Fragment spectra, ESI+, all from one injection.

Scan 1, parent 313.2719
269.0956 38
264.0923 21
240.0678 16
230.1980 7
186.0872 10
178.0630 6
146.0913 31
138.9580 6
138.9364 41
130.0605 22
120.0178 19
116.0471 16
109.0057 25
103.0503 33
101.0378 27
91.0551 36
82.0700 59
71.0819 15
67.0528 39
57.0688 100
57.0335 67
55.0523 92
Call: Best ion formula, uncertain: C19H37O3+. Much of the strong signal is not assigned to this ion. tR 2.8 min.

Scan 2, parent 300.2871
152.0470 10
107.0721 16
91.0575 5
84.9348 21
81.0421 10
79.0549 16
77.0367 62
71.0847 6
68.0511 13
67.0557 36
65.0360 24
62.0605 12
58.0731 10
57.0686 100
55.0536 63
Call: Best ion formula, uncertain: C18H38NO2+. (p = 0.89). tR 2.8 min.
Possible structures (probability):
  N-hydroxyoctadecanamide, CCCCCCCCCCCCCCCCCC(=O)NO as [M+H]+ (0.11)
  3-dehydro-sphinganine, CCCCCCCCCCCCCCCC(=O)C(N)CO as [M+H]+ (0.09)
  11E-Hexadecenyl acetate, CCCCC=CCCCCCCCCCCOC(C)=O as [M+NH4]+ (0.04)
  other (0.76)
Peaks:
  79.0549: C6H7+
  77.0367: C6H5+
  71.0847: C5H11+
  62.0605: C2H8NO+
  57.0686: C4H9+
  55.0536: C4H7+

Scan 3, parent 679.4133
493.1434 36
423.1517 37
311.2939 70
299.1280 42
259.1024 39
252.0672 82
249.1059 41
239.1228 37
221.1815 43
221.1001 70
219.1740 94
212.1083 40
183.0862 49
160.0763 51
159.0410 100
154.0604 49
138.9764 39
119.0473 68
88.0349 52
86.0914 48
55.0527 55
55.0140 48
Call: Tentatively CC(C)(C)c1cc(CCC(=O)OCC(CO)(CO)COC(=O)CCc2cc(C(C)(C)C)c(O)c(C(C)(C)C)c2)cc(C(C)(C)C)c1O (C39H60O8, [M+Na]+). Likely class: Benzene and substituted derivatives. This ion alone may not settle the call. (p = 0.53). tR 2.8 min.
Peaks:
  311.2939: C20H39O2+
  299.1280: C18H19O4+
  239.1228: C11H20NaO4+
  221.1001: C9H17O6+
  219.1740: C15H23O+
  183.0862: C6H15O6+
  159.0410: C8H8NaO2+
  55.0527: C4H7+
  55.0140: CH4NaO+

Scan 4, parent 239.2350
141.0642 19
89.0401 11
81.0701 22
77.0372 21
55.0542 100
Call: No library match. Tentative formulas, best first: C16H31O+, score 0.78. Assuming C16H31O+: peaks explained: 81.0701 C6H9+, 55.0542 C4H7+. tR 2.8 min.

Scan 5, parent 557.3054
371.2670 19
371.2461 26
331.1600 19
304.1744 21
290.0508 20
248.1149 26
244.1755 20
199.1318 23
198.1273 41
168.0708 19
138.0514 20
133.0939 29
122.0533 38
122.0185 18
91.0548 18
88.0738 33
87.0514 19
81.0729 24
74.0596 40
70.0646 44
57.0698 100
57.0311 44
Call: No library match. No formula scored well. Small ions: 91.0548 C7H7+, 88.0738 C4H10NO+, 74.0596 C3H8NO+, 70.0646 C4H8N+, 57.0698 C4H9+. tR 2.9 min.

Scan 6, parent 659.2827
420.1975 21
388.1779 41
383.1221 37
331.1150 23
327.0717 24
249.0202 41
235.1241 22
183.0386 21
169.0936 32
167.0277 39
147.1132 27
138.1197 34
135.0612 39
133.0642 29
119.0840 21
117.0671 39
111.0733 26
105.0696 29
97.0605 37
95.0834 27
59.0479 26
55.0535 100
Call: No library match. No formula scored well. Small ions: 59.0479 C3H7O+, 55.0535 C4H7+. tR 2.9 min.

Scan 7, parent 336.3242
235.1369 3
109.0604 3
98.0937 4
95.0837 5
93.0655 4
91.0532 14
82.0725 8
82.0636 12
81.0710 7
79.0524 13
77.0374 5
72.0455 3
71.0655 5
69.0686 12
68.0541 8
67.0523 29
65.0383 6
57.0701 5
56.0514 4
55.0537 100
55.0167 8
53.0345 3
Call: A weak lead: FA 22:2 amide, C22H41NO, [M+H]+. (p = 0.60). tR 2.9 min.
Peaks:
  95.0837: C7H11+
  91.0532: C7H7+
  82.0636: C5H8N+
  81.0710: C6H9+
  79.0524: C6H7+
  77.0374: C6H5+
  69.0686: C5H9+
  65.0383: C5H5+
  57.0701: C4H9+
  55.0537: C4H7+
  55.0167: C3H3O+

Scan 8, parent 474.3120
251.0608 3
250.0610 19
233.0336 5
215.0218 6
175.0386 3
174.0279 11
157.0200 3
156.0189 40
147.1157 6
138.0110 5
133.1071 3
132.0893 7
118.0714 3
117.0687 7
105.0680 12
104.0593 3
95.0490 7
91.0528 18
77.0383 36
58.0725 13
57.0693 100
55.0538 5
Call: Best ion formula, uncertain: C28H45NO3P+. (p = 0.79). tR 3.0 min.
Possible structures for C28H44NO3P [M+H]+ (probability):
  CC(C)(C)c1ccc(OP(N)(=O)Oc2ccc(C(C)(C)C)cc2C(C)(C)C)c(C(C)(C)C)c1 (in silico) (0.15)
  other (0.85)
Peaks:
  250.0610: C12H13NO3P+
  233.0336: C12H10O3P+
  147.1157: C11H15+
  117.0687: C9H9+
  105.0680: C8H9+
  91.0528: C7H7+
  77.0383: C6H5+
  57.0693: C4H9+
  55.0538: C4H7+

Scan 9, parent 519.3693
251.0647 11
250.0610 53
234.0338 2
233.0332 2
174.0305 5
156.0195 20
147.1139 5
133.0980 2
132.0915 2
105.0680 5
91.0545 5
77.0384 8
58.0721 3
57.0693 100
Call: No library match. No formula scored well. Small ions: 77.0384 C6H5+, 57.0693 C4H9+. tR 3.0 min.

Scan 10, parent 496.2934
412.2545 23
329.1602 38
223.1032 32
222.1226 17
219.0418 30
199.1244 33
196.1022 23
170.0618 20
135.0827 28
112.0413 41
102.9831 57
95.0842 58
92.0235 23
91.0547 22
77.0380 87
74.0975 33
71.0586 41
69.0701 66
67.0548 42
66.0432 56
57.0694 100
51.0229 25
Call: Best ion formula, uncertain: C28H44NNaO3P+. This ion alone may not settle the call. (p = 0.78). tR 3.0 min.
Peaks:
  91.0547: C7H7+
  77.0380: C6H5+
  74.0975: C4H12N+
  69.0701: C5H9+
  67.0548: C5H7+
  57.0694: C4H9+
  51.0229: C4H3+

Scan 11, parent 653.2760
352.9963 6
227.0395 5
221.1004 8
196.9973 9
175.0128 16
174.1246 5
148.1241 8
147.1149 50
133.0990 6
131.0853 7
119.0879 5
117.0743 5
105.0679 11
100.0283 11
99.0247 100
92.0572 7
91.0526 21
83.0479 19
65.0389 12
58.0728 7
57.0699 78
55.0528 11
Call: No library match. No formula scored well. Small ions: 131.0853 C10H11+, 65.0389 C5H5+, 57.0699 C4H9+, 55.0528 C4H7+. tR 3.0 min.

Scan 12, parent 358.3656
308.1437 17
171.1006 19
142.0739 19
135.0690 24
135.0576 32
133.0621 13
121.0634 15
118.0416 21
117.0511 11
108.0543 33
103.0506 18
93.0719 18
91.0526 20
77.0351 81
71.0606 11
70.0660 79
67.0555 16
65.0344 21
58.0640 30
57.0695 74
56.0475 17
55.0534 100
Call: Best ion formula, uncertain: C22H48NO2+. tR 3.0 min.

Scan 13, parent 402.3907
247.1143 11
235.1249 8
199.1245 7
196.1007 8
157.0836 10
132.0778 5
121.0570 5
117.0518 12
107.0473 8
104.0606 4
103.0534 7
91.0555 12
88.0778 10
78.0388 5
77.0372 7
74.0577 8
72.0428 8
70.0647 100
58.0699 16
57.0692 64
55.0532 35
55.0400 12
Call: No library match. Tentative formulas, best first: C24H52NO3+, score 0.23. Small ions: 72.0428 C3H6NO+, 70.0647 C4H8N+, 57.0692 C4H9+, 55.0532 C4H7+. tR 3.0 min.

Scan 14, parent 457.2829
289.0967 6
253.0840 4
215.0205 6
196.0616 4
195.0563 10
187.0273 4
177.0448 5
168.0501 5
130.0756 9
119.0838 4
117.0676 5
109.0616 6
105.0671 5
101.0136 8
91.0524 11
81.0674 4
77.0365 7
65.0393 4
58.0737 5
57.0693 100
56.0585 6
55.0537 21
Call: Likely formula C28H41O3P ([M+H]+, ion C28H42O3P+). Likely class: Benzene and substituted derivatives. (p = 0.89). tR 3.0 min.
Peaks:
  289.0967: C16H18O3P+
  91.0524: C7H7+
  65.0393: C5H5+
  57.0693: C4H9+
  55.0537: C4H7+

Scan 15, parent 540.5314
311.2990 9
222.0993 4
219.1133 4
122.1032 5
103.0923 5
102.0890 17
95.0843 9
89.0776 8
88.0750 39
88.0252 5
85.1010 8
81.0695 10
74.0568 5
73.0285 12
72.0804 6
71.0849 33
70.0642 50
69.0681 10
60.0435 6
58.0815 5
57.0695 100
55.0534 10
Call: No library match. Tentative formulas, best first: C34H70NO3+, score 0.72. The first would be C34H69NO3 as [M+H]+. Assuming C34H70NO3+: fragments: 95.0843 C7H11+, 88.0750 C4H10NO+, 85.1010 C6H13+, 81.0695 C6H9+, 73.0285 C3H5O2+, 72.0804 C4H10N+, 71.0849 C5H11+, 70.0642 C4H8N+, 69.0681 C5H9+, 60.0435 C2H6NO+, 57.0695 C4H9+, 55.0534 C4H7+. tR 3.1 min.

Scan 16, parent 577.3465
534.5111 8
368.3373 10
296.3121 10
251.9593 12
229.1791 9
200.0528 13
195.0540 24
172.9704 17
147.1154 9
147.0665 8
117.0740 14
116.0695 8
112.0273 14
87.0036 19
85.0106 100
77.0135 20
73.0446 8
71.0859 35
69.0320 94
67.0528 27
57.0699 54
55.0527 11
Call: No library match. No formula scored well. Small ions: 116.0695 C5H10NO2+, 71.0859 C5H11+, 57.0699 C4H9+, 55.0527 C4H7+. tR 3.1 min.

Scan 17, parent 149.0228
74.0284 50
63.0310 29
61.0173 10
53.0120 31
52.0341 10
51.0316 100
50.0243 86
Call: Best ion formula, uncertain: C8H5O3+. Much of the strong signal is not assigned to this ion. tR 3.1 min.

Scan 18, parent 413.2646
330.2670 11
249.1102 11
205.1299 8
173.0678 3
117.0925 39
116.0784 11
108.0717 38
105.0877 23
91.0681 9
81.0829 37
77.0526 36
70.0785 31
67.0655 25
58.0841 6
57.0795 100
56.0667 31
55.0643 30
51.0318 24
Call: Best ion formula, uncertain: C24H38NaO4+. This scan alone may not settle the call. Much of the strong signal is not assigned to this ion. tR 3.1 min.

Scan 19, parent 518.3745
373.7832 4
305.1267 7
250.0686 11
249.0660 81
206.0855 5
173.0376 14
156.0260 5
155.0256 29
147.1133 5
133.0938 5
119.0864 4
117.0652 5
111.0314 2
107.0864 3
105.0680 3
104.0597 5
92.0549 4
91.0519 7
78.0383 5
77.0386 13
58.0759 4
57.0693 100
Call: Likely formula C31H49O3P ([M+NH4]+, ion C31H53NO3P+). Likely class: Benzene and substituted derivatives. (p = 0.84). tR 3.2 min.
Peaks:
  305.1267: C17H22O3P+
  249.0660: C13H14O3P+
  77.0386: C6H5+
  57.0693: C4H9+

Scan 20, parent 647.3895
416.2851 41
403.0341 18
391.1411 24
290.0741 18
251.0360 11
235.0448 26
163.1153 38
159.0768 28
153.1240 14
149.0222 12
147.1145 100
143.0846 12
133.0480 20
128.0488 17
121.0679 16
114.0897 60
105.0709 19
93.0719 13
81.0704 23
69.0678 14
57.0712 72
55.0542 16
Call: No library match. No formula scored well. Small ions: 81.0704 C6H9+, 57.0712 C4H9+, 55.0542 C4H7+. tR 3.2 min.

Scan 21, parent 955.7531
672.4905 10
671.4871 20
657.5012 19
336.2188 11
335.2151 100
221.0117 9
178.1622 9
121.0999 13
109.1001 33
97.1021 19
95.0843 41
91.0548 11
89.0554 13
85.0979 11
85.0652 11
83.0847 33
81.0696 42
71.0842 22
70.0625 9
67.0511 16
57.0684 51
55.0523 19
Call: Best ion formula, uncertain: C57H104NaO9+. tR 3.2 min.
Peaks:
  671.4871: C39H68NaO7+
  335.2151: C18H32NaO4+
  109.1001: C8H13+
  97.1021: C7H13+
  91.0548: C7H7+
  85.0652: C5H9O+
  83.0847: C6H11+
  81.0696: C6H9+
  71.0842: C5H11+
  57.0684: C4H9+

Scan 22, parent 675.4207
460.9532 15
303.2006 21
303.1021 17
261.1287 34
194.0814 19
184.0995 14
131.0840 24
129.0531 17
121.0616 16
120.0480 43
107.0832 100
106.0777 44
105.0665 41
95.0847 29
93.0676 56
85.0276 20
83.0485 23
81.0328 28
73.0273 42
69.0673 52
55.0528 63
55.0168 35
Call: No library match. No formula scored well. Small ions: 73.0273 C3H5O2+, 55.0528 C4H7+, 55.0168 C3H3O+. tR 3.3 min.

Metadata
Organism: Antarctic bacteria
Instrument: Agilent QTOF
Medium: IMA
Data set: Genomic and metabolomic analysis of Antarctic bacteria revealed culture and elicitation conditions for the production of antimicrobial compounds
Tags: Metabolome, Antarctic, Bacteria
